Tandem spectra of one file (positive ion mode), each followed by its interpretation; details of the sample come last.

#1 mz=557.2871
95.0864 -> I=6 [C7H11+]
98.9848 -> I=13 [H4O4P+]
117.0704 -> I=6 [C9H9+]
119.0867 -> I=8
133.0989 -> I=9
155.0123 -> I=23
157.1001 -> I=10 [C12H13+]
171.1213 -> I=7
173.0224 -> I=10
293.2261 -> I=8 [C22H29+]
311.2375 -> I=12 [C22H31O+]
312.2433 -> I=6
385.2251 -> I=6
385.2737 -> I=100 [C25H37O3+ (loss of C3H9O6P)]
386.2767 -> I=30
539.2880 -> I=6
554.2911 -> I=7
555.2788 -> I=14
-> Tentatively the lipid LPG 22:6 (C28H45O9P, [M+H]+). This scan alone may not settle the call. Estimated probability 0.69. Observed at 434 s.

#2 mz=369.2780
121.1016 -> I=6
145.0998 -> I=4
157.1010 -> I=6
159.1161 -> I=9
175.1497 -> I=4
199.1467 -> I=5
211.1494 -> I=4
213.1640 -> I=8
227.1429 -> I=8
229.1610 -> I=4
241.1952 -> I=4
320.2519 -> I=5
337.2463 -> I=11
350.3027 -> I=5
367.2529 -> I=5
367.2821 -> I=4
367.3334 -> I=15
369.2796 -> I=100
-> Best ion formula, uncertain: C25H37O2+. Observed at 381 s.

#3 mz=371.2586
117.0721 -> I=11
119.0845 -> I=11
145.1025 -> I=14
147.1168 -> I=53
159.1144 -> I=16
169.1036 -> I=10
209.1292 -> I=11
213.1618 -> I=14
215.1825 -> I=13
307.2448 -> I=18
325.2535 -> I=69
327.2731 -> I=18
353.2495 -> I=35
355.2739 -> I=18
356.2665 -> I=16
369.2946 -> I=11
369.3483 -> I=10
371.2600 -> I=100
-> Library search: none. Formula: undetermined. Losses from the precursor: CH2O2 to 325.2535. Small ions: 147.1168 C11H15+. Observed at 362 s.

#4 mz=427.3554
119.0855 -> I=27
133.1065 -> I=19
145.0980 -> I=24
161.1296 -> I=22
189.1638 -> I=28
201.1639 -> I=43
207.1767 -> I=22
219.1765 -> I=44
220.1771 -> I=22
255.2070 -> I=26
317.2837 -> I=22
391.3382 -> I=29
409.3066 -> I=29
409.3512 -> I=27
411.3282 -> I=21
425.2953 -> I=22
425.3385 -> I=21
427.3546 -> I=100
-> Best ion formula, uncertain: C29H47O2+. This scan alone may not settle the call. Observed at 397 s.

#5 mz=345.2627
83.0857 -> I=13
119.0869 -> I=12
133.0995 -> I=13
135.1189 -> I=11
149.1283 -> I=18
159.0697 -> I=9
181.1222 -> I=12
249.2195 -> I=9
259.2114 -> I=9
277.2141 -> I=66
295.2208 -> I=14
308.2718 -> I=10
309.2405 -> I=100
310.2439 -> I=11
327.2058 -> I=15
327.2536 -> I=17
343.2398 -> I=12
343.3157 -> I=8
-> Best ion formula, uncertain: C19H37O5+. Observed at 394 s.

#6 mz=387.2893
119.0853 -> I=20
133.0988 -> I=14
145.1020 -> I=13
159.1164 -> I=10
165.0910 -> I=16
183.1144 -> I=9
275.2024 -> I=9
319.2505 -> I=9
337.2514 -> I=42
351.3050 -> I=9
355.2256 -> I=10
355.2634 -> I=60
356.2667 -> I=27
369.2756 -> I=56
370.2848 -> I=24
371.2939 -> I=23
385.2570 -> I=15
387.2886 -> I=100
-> The ion is C25H39O3+. Observed at 476 s.

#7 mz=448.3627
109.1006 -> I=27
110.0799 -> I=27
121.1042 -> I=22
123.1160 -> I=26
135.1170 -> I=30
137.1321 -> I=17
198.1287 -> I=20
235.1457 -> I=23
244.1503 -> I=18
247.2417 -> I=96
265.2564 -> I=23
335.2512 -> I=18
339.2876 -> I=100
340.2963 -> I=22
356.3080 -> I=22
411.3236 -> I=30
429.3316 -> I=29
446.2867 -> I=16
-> Ion C24H50NO6+, likely [M+NH4]+ of C24H46O6; structure open. Observed at 462 s.

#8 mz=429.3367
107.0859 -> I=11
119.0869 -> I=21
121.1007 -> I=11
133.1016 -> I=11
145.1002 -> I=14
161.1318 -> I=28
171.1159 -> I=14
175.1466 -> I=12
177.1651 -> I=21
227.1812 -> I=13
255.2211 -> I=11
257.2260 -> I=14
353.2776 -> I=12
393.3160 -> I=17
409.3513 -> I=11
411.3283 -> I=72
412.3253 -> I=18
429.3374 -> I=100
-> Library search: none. Formula: undetermined. Losses from the precursor: 2 H2O to 393.3160. Small ions: 161.1318 C12H17+, 133.1016 C10H13+, 121.1007 C9H13+, 107.0859 C8H11+. Observed at 417 s.

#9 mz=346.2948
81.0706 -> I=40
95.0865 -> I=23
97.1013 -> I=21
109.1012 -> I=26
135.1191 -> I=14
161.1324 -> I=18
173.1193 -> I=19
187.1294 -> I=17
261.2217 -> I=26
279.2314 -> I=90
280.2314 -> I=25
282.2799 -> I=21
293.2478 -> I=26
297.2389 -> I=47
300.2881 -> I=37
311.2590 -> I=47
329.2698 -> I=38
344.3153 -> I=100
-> The ion is C19H40NO4+. Observed at 427 s.

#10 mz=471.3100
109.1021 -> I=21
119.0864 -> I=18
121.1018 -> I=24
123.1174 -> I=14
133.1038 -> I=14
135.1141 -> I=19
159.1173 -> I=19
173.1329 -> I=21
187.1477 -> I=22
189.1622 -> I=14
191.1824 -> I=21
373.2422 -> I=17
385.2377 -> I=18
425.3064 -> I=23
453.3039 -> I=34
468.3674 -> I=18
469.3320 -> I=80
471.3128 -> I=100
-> Best ion formula, uncertain: C29H43O5+. Observed at 380 s.

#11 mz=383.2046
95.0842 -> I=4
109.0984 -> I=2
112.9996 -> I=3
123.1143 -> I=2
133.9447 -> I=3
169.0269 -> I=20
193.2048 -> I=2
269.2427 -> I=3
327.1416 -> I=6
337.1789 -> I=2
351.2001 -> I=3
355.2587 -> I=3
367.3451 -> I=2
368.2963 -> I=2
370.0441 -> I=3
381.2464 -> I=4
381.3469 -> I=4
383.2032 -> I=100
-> Best ion formula, uncertain: C18H32NaO7+. This scan alone may not settle the call. Observed at 475 s.

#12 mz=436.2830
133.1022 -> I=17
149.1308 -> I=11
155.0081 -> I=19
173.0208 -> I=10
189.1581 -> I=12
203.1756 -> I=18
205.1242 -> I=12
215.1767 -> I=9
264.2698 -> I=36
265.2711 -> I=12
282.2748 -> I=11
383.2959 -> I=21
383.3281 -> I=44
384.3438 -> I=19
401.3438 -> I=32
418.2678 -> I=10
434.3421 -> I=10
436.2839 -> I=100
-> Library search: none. Formula: undetermined. Observed at 412 s.

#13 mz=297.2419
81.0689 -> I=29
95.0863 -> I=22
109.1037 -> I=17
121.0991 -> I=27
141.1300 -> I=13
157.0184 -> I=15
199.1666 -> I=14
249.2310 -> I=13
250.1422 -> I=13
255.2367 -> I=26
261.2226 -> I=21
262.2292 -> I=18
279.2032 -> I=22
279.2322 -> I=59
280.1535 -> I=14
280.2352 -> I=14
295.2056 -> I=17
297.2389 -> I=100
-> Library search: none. Formula: undetermined. Losses from the precursor: H2O to 279.2322. Observed at 425 s.

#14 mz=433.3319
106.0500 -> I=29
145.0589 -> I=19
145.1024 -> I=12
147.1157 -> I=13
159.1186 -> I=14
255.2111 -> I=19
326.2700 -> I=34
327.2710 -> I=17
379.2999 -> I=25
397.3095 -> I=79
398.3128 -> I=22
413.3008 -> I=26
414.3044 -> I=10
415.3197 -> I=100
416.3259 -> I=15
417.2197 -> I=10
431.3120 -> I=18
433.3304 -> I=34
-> The ion is C27H45O4+. Observed at 435 s.

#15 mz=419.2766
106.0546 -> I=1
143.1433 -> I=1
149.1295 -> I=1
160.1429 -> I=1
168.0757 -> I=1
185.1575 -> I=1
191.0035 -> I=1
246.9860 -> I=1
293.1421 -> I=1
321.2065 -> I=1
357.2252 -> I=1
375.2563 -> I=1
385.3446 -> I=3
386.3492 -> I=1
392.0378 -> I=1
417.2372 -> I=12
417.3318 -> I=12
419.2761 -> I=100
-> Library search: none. Formula: undetermined. Small ions: 143.1433 C9H19O+. Observed at 489 s.

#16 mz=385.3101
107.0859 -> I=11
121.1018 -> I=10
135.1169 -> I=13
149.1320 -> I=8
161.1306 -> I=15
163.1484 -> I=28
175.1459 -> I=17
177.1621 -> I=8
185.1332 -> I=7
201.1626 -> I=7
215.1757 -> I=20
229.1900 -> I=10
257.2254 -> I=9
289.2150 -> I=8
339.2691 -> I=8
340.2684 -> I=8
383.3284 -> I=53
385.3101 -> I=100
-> Best ion formula, uncertain: C26H41O2+. Observed at 499 s.

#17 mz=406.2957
147.1183 -> I=28
213.1612 -> I=16
227.1846 -> I=15
307.2443 -> I=14
325.2531 -> I=43 [C23H33O+ (loss of CH7NO3)]
327.2673 -> I=13 [C23H35O+ (loss of CH5NO3)]
335.2402 -> I=21
353.2482 -> I=23 [C24H33O2+ (loss of 2 H2O + NH3)]
355.2668 -> I=28
371.2574 -> I=100 [C24H35O3+ (loss of H2O + NH3)]
372.2664 -> I=26 [C24H36O3+•]
373.2775 -> I=13
389.2683 -> I=58 [C24H37O4+ (loss of NH3)]
390.2708 -> I=19
391.2832 -> I=22
404.2432 -> I=11
404.2956 -> I=30
406.2997 -> I=25 [C24H40NO4+ precursor]
-> Ion C24H40NO4+, likely [M+NH4]+ of C24H36O4; structure open. Class: Steroids and steroid derivatives. This scan alone may not settle the call. Estimated probability 0.91. Observed at 362 s.
Structure candidates for C24H36O4 [M+NH4]+, most likely first: 3,12-Diketocholanic acid, CC(CCC(=O)O)C1CCC2C3CCC4CC(=O)CCC4(C)C3CC(=O)C12C 0.36 | 3,7-Diketocholanic acid, CC(CCC(=O)O)C1CCC2C3C(=O)CC4CC(=O)CCC4(C)C3CCC12C 0.03 | none of these 0.61

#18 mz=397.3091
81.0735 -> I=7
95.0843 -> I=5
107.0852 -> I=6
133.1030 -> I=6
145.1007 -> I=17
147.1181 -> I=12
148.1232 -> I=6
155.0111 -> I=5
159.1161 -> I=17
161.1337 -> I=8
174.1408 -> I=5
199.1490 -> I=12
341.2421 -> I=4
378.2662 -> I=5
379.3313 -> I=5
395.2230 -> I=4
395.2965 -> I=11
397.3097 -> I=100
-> Best ion formula, uncertain: C27H41O2+. Observed at 370 s.

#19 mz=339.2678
121.1025 -> I=5
133.1008 -> I=9 [C10H13+]
135.1167 -> I=4 [C10H15+]
159.1198 -> I=4
171.1187 -> I=6
173.1366 -> I=5
199.1505 -> I=6
201.1620 -> I=4
211.1506 -> I=6
225.1672 -> I=5
239.1759 -> I=5
251.1807 -> I=5
265.1942 -> I=5 [C20H25+ (loss of C4H10O)]
279.2104 -> I=5 [C21H27+ (loss of C3H8O)]
321.2581 -> I=46 [C24H33+ (loss of H2O)]
322.2614 -> I=5
337.2525 -> I=11
339.2682 -> I=100 [C24H35O+ precursor]
-> Best ion formula, uncertain: C24H35O+. Estimated probability 0.83. Observed at 388 s.

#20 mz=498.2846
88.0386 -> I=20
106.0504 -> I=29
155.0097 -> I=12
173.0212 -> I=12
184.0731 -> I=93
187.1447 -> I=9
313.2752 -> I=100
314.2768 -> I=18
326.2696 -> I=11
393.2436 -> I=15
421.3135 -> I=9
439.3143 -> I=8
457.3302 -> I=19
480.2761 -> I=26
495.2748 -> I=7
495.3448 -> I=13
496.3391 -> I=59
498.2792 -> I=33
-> Best ion formula, uncertain: C22H45NO9P+. This scan alone may not settle the call. Observed at 429 s.

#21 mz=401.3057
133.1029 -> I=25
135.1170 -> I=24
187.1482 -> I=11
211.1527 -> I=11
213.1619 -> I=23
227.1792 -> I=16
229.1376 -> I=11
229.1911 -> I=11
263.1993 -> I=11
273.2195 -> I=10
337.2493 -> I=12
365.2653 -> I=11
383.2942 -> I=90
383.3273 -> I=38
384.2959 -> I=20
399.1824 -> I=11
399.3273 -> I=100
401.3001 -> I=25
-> Best ion formula, uncertain: C26H41O3+. This scan alone may not settle the call. Observed at 410 s.

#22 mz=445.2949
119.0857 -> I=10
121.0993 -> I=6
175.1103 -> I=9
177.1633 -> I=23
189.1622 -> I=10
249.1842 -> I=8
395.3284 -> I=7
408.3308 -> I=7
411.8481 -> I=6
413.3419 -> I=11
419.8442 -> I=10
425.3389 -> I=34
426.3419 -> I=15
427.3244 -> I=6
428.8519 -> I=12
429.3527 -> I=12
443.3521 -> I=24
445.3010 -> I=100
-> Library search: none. Formula: undetermined. Small ions: 119.0857 C9H11+. Observed at 382 s.

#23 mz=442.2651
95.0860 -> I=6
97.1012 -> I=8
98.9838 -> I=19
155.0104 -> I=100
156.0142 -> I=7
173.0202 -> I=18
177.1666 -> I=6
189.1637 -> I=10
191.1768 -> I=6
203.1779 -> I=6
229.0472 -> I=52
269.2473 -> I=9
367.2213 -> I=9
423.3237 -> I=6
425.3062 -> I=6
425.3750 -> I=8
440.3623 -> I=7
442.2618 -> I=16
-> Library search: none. Formula: undetermined. Small ions: 97.1012 C7H13+, 95.0860 C7H11+. Observed at 411 s.

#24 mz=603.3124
98.9842 -> I=9
109.0282 -> I=9 [C6H5O2+]
127.0385 -> I=7 [C6H7O3+]
146.0573 -> I=6
155.0109 -> I=8
171.0072 -> I=5
173.0204 -> I=15
192.0668 -> I=7
207.0057 -> I=27
214.0458 -> I=10 [C7H8N3O5+]
225.0176 -> I=7
243.0261 -> I=9
281.0429 -> I=10
299.0547 -> I=5 [C16H11O6+]
317.0629 -> I=100 [C12H9N6O5+]
318.0652 -> I=11
413.2660 -> I=9 [C22H33N6O2+ (loss of C7H10O6)]
511.2652 -> I=15 [C26H35N6O5+ (loss of C3H8O3)]
-> Best ion formula, uncertain: C29H43N6O8+. The call may need more than this one scan. Estimated probability 0.53. Observed at 403 s.

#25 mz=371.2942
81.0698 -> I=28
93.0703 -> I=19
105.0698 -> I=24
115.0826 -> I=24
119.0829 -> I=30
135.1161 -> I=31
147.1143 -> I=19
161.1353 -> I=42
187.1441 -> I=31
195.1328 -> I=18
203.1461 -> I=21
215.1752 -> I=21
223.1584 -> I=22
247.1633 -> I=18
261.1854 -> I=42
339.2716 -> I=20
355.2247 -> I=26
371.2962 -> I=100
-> The ion is C25H39O2+. Some main peaks are unassigned, so the spectrum may be mixed. Observed at 414 s.

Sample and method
Source: Mus musculus
MS platform: maXis
Material: cecum
Treatment: saline control
Title: CalTech murine model autism study
MassIVE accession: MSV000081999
